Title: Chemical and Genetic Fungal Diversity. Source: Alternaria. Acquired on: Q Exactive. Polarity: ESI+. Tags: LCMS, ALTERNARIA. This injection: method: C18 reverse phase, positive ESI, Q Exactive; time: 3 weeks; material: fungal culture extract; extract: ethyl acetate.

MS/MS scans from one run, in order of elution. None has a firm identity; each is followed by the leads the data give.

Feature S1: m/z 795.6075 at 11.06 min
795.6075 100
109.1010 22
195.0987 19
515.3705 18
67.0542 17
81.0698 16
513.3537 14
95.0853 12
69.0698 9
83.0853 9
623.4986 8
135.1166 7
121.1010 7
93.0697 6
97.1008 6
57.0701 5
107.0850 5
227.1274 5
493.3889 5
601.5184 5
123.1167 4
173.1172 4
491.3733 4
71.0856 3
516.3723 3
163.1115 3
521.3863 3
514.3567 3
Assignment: Best ion formula, uncertain: C48H84NaO7+.
Peaks: m/z 57.0701 C4H9+ | m/z 67.0542 C5H7+ | m/z 69.0698 C5H9+ | m/z 71.0856 C5H11+ | m/z 81.0698 C6H9+ | m/z 83.0853 C6H11+ | m/z 93.0697 C7H9+ | m/z 95.0853 C7H11+ | m/z 97.1008 C7H13+ | m/z 107.0850 C8H11+ | m/z 109.1010 C8H13+ | m/z 121.1010 C9H13+ | m/z 123.1167 C9H15+ | m/z 135.1166 C10H15+ | m/z 163.1115 C11H15O+ | m/z 173.1172 C9H17O3+ | m/z 195.0987 C9H16NaO3+ | m/z 227.1274 C12H19O4+ | m/z 491.3733 C30H51O5+ | m/z 493.3889 C30H53O5+ | m/z 513.3537 C30H50NaO5+ | m/z 601.5184 C39H69O4+ | m/z 623.4986 C39H68NaO4+ | m/z 795.6075 C48H84NaO7+ precursor

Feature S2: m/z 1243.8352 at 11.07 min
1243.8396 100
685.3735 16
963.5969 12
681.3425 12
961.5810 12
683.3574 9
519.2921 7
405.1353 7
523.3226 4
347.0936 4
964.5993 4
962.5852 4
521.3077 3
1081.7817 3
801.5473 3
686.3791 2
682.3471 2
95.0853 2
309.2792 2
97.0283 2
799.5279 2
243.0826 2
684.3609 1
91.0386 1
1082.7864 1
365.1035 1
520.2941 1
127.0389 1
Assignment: Mass differences fit C6H10O5 to 1081.7817. Low-mass fragments fit 127.0389 C6H7O3+, 97.0283 C5H5O2+, 95.0853 C7H11+, 91.0386 C3H7O3+. No confident formula. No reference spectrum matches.

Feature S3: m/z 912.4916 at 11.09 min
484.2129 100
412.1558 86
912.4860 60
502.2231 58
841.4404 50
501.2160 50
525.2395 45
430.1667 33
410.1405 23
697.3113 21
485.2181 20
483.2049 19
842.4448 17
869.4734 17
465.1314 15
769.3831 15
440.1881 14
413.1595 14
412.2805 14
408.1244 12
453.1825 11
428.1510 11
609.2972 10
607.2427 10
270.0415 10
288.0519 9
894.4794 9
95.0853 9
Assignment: Low-mass fragments fit 95.0853 C7H11+. No confident formula. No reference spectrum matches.
